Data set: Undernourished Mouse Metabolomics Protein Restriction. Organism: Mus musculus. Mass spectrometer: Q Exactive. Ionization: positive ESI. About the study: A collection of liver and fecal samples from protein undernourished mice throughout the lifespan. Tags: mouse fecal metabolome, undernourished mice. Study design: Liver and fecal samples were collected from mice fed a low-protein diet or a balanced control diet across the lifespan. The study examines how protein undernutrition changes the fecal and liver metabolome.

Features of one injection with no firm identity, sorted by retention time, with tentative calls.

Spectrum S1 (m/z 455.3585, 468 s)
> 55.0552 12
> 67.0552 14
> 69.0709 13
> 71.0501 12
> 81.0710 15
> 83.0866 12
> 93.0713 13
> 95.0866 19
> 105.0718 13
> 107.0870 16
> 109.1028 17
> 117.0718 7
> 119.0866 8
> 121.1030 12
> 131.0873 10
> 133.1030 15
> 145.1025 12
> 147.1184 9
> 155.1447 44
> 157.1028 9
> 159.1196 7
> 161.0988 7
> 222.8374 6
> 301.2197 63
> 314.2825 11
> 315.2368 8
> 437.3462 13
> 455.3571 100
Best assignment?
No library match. No confident formula. Mass differences fit H2O to 437.3462. Low-mass fragments fit 119.0866 C9H11+, 95.0866 C7H11+, 83.0866 C6H11+, 81.0710 C6H9+, 71.0501 C4H7O+, 69.0709 C5H9+, 67.0552 C5H7+, 55.0552 C4H7+.

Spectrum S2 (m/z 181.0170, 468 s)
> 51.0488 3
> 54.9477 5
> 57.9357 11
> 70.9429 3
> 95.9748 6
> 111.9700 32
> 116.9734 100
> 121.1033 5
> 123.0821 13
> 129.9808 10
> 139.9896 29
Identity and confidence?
Likely inorganic or metal-containing ion.

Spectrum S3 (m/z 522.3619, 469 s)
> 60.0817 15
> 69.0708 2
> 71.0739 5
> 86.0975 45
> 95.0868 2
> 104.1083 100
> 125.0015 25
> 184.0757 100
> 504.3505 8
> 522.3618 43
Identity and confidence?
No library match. No confident formula. Low-mass fragments fit 86.0975 C5H12N+, 60.0817 C3H10N+.

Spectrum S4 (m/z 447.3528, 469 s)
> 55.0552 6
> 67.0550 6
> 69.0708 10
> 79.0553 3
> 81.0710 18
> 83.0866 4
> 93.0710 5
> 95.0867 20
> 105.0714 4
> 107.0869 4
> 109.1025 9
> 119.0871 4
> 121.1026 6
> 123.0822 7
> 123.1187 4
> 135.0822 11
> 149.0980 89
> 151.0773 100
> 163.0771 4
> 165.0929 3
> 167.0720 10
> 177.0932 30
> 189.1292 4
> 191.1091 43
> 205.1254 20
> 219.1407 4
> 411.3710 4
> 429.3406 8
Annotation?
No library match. No confident formula. Low-mass fragments fit 95.0867 C7H11+, 93.0710 C7H9+, 81.0710 C6H9+, 69.0708 C5H9+, 67.0550 C5H7+, 55.0552 C4H7+.

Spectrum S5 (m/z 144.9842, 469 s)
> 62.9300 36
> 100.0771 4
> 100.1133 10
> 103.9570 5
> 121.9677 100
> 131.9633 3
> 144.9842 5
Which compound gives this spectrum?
Likely inorganic or metal-containing ion.

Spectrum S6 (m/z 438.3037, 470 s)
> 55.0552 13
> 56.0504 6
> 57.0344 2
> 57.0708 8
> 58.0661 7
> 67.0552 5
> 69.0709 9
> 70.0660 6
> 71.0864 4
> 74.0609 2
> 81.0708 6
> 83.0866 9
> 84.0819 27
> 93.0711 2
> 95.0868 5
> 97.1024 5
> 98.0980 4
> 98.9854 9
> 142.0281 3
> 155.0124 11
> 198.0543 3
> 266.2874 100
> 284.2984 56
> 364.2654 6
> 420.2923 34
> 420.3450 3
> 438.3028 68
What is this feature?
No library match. No confident formula. Mass differences fit H2O to 420.2923. Low-mass fragments fit 84.0819 C5H10N+, 83.0866 C6H11+, 81.0708 C6H9+, 70.0660 C4H8N+, 69.0709 C5H9+, 67.0552 C5H7+, 58.0661 C3H8N+, 57.0708 C4H9+, 56.0504 C3H6N+, 55.0552 C4H7+.

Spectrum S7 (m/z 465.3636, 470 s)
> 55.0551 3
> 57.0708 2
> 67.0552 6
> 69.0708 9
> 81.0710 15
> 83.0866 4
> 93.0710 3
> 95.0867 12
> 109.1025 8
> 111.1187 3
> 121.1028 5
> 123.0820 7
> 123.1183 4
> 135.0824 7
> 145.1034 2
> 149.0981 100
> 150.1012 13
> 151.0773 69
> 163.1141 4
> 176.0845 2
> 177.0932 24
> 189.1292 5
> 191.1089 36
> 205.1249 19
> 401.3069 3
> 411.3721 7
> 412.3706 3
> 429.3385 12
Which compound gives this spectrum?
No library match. No confident formula. Low-mass fragments fit 95.0867 C7H11+, 81.0710 C6H9+, 69.0708 C5H9+, 67.0552 C5H7+.

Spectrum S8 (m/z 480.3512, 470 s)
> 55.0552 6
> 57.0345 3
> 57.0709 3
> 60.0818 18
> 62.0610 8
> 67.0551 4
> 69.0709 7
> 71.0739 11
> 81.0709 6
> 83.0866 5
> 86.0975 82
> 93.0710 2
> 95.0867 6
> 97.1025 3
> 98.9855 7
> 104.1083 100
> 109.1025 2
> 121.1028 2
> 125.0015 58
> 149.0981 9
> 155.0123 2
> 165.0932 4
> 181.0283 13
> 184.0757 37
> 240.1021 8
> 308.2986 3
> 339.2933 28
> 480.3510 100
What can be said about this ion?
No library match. No confident formula. Low-mass fragments fit 95.0867 C7H11+, 86.0975 C5H12N+, 83.0866 C6H11+, 81.0709 C6H9+, 69.0709 C5H9+, 62.0610 C2H8NO+, 60.0818 C3H10N+, 55.0552 C4H7+.

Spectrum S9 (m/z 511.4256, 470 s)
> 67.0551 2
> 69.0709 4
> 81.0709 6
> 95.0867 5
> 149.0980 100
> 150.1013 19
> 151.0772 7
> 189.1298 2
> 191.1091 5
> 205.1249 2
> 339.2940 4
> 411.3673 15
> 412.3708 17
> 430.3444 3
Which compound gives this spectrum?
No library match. No confident formula. Low-mass fragments fit 95.0867 C7H11+, 81.0709 C6H9+.

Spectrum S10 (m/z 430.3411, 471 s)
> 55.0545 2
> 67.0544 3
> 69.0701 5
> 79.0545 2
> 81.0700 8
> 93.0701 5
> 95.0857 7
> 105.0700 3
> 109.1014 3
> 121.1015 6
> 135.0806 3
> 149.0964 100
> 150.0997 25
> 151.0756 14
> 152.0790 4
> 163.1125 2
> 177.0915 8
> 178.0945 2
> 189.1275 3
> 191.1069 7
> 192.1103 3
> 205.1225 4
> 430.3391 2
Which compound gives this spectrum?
Best ion formula, uncertain: C28H45O3+. The selected precursor is its M+1 isotope peak.

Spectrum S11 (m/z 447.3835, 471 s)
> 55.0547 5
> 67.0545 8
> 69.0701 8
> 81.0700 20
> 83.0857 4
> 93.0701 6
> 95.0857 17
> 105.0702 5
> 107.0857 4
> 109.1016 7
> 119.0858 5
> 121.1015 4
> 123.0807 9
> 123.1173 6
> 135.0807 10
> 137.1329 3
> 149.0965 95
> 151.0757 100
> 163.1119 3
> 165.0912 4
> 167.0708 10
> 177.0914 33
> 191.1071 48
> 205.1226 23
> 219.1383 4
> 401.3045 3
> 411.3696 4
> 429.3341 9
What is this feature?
Likely formula C29H50O3 ([M+H]+, ion C29H51O3+).
Structure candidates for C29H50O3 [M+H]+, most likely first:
- Tocopherylquinone, CC1=C(C)C(=O)C(CCC(C)(O)CCCC(C)CCCC(C)CCCC(C)C)=C(C)C1=O 30%
- Cc1c(O)c(C)c2c(c1CO)OC(C)(CCCC(C)CCCC(C)CCCC(C)C)CC2 18%
- CC1=C(C)C2=C(CCC(C)(CCCC(C)CCCC(C)CCCC(C)C)O2)C(C)(O)C1=O 11%
- COc1cc2c(c(C)c1C)OC(C)(CCCC(C)CCCC(C)CCCC(C)C)C(O)C2 4%
- something else 37%
Peaks:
- 219.1383 = C14H19O2+
- 205.1226 = C13H17O2+
- 191.1071 = C12H15O2+
- 177.0914 = C11H13O2+
- 167.0708 = C9H11O3+
- 165.0912 = C10H13O2+
- 151.0757 = C9H11O2+
- 149.0965 = C10H13O+
- 135.0807 = C9H11O+
- 123.1173 = C9H15+
- 123.0807 = C8H11O+
- 121.1015 = C9H13+
- 119.0858 = C9H11+
- 109.1016 = C8H13+
- 105.0702 = C8H9+
- 95.0857 = C7H11+
- 93.0701 = C7H9+
- 81.0700 = C6H9+
- 69.0701 = C5H9+
- 67.0545 = C5H7+
- 55.0547 = C4H7+

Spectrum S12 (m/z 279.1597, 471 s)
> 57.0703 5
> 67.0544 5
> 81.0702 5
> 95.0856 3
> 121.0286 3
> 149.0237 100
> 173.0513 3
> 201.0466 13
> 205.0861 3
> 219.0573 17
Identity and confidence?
[M+H]+ of C16H22O4; probably Dibutyl phthalate, CCCCOC(=O)c1ccccc1C(=O)OCCCC or a near isomer. Likely class: Benzene and substituted derivatives.
Structure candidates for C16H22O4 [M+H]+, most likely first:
- Dibutyl phthalate, CCCCOC(=O)c1ccccc1C(=O)OCCCC 81%
- Diisobutyl phthalate, CC(C)COC(=O)c1ccccc1C(=O)OCC(C)C 6%
- something else 13%
Peaks:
- 149.0237 = C8H5O3+
- 81.0702 = C6H9+
- 67.0544 = C5H7+
- 57.0703 = C4H9+

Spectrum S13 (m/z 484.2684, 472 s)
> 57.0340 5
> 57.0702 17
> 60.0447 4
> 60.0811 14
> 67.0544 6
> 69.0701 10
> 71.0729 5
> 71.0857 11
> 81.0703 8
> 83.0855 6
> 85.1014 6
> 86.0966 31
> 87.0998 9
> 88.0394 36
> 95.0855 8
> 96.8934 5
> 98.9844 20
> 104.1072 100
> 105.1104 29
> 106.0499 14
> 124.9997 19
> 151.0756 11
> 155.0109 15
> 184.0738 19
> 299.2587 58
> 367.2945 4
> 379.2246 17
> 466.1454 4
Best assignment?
A weak lead: LPS 15:0, C21H42NO9P, [M+H]+.
Peaks:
- 379.2246 = C18H36O6P+
- 299.2587 = C18H35O3+
- 184.0738 = C5H15NO4P+
- 155.0109 = C3H8O5P+
- 151.0756 = C9H11O2+
- 124.9997 = C2H6O4P+
- 106.0499 = C3H8NO3+
- 104.1072 = C5H14NO+
- 98.9844 = H4O4P+
- 95.0855 = C7H11+
- 88.0394 = C3H6NO2+
- 86.0966 = C5H12N+
- 85.1014 = C6H13+
- 83.0855 = C6H11+
- 81.0703 = C6H9+
- 71.0857 = C5H11+
- 69.0701 = C5H9+
- 67.0544 = C5H7+
- 60.0811 = C3H10N+
- 60.0447 = C2H6NO+
- 57.0702 = C4H9+
- 57.0340 = C3H5O+

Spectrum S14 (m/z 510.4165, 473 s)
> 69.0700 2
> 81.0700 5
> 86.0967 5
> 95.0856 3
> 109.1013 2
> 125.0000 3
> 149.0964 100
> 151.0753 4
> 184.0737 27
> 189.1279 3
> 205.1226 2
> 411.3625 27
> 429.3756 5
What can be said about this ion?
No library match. Formula candidates: C30H56NO5+ (96% of fragment height). Assuming C30H56NO5+: peaks explained: 429.3756 C29H49O2+, 411.3625 C29H47O+, 149.0964 C10H13O+, 81.0700 C6H9+.

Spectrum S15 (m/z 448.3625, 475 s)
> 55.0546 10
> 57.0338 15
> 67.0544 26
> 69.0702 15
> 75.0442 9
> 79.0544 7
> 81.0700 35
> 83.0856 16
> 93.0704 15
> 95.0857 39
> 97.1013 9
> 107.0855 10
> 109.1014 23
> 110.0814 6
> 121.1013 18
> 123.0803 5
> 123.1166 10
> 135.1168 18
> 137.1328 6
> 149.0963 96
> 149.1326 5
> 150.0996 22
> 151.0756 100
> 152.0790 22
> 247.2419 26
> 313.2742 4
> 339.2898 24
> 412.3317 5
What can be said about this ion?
Tentatively Diglyceryl monooleate, CCCCCCCCC=CCCCCCCCC(=O)OCC(O)COCC(O)CO or a related isomer (C24H46O6, [M+NH4]+). Likely class: Glycerolipids.
Structure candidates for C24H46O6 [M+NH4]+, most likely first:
- Diglyceryl monooleate, CCCCCCCCC=CCCCCCCCC(=O)OCC(O)COCC(O)CO 28%
- [2-(2,3-dihydroxypropoxy)-3-hydroxypropyl] octadec-9-enoate, CCCCCCCCC=CCCCCCCCC(=O)OCC(CO)OCC(O)CO 9%
- CCCCCCCCC=CCCCCCCCC(=O)OC(CO)COCC(O)CO 6%
- something else 57%
Peaks:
- 339.2898 = C21H39O3+
- 313.2742 = C19H37O3+
- 151.0756 = C9H11O2+
- 149.1326 = C11H17+
- 149.0963 = C10H13O+
- 137.1328 = C10H17+
- 135.1168 = C10H15+
- 123.1166 = C9H15+
- 123.0803 = C8H11O+
- 121.1013 = C9H13+
- 109.1014 = C8H13+
- 107.0855 = C8H11+
- 97.1013 = C7H13+
- 95.0857 = C7H11+
- 93.0704 = C7H9+
- 83.0856 = C6H11+
- 81.0700 = C6H9+
- 79.0544 = C6H7+
- 75.0442 = C3H7O2+
- 69.0702 = C5H9+
- 67.0544 = C5H7+
- 57.0338 = C3H5O+
- 55.0546 = C4H7+

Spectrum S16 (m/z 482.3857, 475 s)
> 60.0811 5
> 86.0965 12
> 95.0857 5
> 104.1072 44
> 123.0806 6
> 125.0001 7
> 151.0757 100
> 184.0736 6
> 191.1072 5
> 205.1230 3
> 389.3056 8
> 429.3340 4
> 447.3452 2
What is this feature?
Best ion formula, uncertain: C28H52NO5+. A better scan would help confirm this.
Peaks:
- 389.3056 = C25H41O3+ loss of C3H11NO2
- 191.1072 = C12H15O2+
- 151.0757 = C9H11O2+
- 123.0806 = C8H11O+
- 95.0857 = C7H11+

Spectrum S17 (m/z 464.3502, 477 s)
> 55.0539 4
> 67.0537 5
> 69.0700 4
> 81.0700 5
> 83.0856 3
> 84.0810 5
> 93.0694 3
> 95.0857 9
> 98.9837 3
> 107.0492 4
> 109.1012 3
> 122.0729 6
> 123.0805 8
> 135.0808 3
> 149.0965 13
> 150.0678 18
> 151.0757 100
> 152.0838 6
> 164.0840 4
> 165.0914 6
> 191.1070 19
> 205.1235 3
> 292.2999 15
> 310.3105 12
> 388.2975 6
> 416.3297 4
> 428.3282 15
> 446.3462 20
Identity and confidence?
Best ion formula, uncertain: C24H51NO5P+. This ion alone may not settle the call.
Peaks:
- 428.3282 = C24H47NO3P+ loss of 2 H2O
- 416.3297 = C23H47NO3P+ loss of CH4O2
- 388.2975 = C21H43NO3P+ loss of C3H8O2
- 310.3105 = C20H40NO+
- 292.2999 = C20H38N+
- 191.1070 = C12H15O2+
- 165.0914 = C10H13O2+
- 151.0757 = C9H11O2+
- 149.0965 = C10H13O+
- 123.0805 = C8H11O+
- 95.0857 = C7H11+
- 84.0810 = C5H10N+
- 81.0700 = C6H9+
- 69.0700 = C5H9+
- 67.0537 = C5H7+

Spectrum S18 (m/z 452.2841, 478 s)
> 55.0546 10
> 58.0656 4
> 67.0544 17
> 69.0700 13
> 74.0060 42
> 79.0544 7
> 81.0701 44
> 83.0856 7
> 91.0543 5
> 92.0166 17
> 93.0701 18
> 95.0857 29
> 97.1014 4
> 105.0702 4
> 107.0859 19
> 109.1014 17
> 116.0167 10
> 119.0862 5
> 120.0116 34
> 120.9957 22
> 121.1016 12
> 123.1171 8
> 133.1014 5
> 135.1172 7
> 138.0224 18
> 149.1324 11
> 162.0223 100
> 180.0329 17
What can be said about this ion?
[M+H]+ of C25H41NO4S; best candidate, uncertain: CC(=O)NC(CS(=O)CC=C(C)CCC=C(C)CCC=C(C)CCC=C(C)C)C(=O)O.
Structure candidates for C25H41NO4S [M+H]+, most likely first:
- CC(=O)NC(CS(=O)CC=C(C)CCC=C(C)CCC=C(C)CCC=C(C)C)C(=O)O 53%
- something else 47%
Peaks:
- 180.0329 = C5H10NO4S+
- 162.0223 = C5H8NO3S+
- 149.1324 = C11H17+
- 138.0224 = C3H8NO3S+
- 135.1172 = C10H15+
- 133.1014 = C10H13+
- 123.1171 = C9H15+
- 121.1016 = C9H13+
- 120.9957 = C3H5O3S+
- 120.0116 = C3H6NO2S+
- 119.0862 = C9H11+
- 116.0167 = C4H6NOS+
- 109.1014 = C8H13+
- 107.0859 = C8H11+
- 105.0702 = C8H9+
- 95.0857 = C7H11+
- 93.0701 = C7H9+
- 92.0166 = C2H6NOS+
- 91.0543 = C7H7+
- 83.0856 = C6H11+
- 81.0701 = C6H9+
- 79.0544 = C6H7+
- 74.0060 = C2H4NS+
- 69.0700 = C5H9+
- 67.0544 = C5H7+
- 55.0546 = C4H7+

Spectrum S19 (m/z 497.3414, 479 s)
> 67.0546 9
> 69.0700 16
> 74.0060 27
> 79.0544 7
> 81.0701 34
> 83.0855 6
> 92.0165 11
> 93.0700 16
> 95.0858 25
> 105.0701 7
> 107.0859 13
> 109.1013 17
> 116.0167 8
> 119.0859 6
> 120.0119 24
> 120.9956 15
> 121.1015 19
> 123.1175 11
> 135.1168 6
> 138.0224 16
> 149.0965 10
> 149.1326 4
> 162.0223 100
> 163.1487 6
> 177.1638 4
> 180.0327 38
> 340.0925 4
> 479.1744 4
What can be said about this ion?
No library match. Formula candidates: C27H49N2O4S+ (100% of fragment height). Assuming C27H49N2O4S+: fragment formulas: 180.0327 C5H10NO4S+, 177.1638 C13H21+, 163.1487 C12H19+, 162.0223 C5H8NO3S+, 149.0965 C10H13O+, 138.0224 C3H8NO3S+, 135.1168 C10H15+, 123.1175 C9H15+, 121.1015 C9H13+, 120.9956 C3H5O3S+, 120.0119 C3H6NO2S+, 119.0859 C9H11+, 116.0167 C4H6NOS+, 109.1013 C8H13+, 107.0859 C8H11+, 105.0701 C8H9+, 95.0858 C7H11+, 93.0700 C7H9+, 92.0165 C2H6NOS+, 83.0855 C6H11+, 81.0701 C6H9+, 79.0544 C6H7+, 74.0060 C2H4NS+, 69.0700 C5H9+, 67.0546 C5H7+.
